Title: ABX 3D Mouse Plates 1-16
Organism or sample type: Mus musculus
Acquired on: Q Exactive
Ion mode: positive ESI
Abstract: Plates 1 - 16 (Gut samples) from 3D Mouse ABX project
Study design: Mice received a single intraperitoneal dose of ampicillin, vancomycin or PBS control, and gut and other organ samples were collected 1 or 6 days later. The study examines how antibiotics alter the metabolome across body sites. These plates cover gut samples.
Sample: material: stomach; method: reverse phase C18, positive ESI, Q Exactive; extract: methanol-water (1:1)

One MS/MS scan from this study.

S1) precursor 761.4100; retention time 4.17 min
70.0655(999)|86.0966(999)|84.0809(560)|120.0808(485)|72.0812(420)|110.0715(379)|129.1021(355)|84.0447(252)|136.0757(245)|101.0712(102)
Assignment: Low-mass fragments fit 136.0757 C8H10NO+, 120.0808 C8H10N+, 110.0715 C5H8N3+, 101.0712 C4H9N2O+, 86.0966 C5H12N+, 84.0809 C5H10N+, 84.0447 C4H6NO+, 72.0812 C4H10N+, 70.0655 C4H8N+.
